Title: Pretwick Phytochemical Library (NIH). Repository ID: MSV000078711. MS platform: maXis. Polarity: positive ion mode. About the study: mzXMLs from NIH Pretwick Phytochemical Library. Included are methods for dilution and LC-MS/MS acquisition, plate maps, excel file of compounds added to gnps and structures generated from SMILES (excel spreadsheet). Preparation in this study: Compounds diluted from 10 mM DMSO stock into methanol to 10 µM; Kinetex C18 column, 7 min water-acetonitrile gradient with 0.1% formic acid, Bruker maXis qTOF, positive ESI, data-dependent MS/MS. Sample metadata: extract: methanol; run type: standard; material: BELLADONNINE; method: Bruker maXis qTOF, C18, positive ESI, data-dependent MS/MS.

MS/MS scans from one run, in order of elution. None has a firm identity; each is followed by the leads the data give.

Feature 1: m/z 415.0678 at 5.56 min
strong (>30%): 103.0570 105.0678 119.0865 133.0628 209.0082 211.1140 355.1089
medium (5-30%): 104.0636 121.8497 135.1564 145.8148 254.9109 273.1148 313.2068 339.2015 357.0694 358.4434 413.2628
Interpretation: Tentative composition C23H21Cl2OS+. A better scan would help confirm this. Some main peaks are unassigned, so the spectrum may be mixed.

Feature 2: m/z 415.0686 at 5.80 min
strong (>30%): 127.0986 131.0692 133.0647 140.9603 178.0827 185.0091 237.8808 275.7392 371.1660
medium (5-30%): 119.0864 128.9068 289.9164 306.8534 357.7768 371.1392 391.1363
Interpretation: Tentative composition C23H21Cl2OS+. A better scan would help confirm this. Some main peaks are unassigned, so the spectrum may be mixed.

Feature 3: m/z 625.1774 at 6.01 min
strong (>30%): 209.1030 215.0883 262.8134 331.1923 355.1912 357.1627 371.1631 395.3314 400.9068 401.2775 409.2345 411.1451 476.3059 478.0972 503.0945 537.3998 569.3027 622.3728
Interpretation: Tentative composition C28H33O16+. A better scan would help confirm this.

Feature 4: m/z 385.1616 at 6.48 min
strong (>30%): 95.0831 135.0774 [C7H12NaO+] 162.0926 189.0180 343.2711
Interpretation: Tentative composition C20H26NaO6+.

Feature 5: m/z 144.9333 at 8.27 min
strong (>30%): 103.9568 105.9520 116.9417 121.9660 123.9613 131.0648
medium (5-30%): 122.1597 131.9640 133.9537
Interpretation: Reads as inorganic or metal-containing ion.

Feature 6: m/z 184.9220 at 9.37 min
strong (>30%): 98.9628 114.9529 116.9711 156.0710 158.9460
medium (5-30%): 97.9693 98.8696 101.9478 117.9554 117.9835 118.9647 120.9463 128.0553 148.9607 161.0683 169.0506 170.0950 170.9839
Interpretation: Reads as inorganic or metal-containing ion.

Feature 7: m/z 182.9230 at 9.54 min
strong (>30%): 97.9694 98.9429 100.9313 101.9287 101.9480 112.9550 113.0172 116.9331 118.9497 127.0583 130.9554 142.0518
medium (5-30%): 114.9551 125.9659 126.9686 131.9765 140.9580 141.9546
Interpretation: Reads as inorganic or metal-containing ion.

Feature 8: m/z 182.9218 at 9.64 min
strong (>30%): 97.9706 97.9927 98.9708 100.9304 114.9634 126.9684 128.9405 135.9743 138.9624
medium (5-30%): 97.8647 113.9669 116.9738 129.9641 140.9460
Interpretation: Reads as inorganic or metal-containing ion.

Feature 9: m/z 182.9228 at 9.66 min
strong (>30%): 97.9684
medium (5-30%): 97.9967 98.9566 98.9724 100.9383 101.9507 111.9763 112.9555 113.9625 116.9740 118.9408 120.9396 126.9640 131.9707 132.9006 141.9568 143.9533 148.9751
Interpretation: Reads as inorganic or metal-containing ion.

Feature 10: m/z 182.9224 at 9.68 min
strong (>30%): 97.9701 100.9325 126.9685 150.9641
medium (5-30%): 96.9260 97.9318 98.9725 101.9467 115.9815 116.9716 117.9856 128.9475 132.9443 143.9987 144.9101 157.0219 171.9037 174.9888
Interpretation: Reads as inorganic or metal-containing ion.
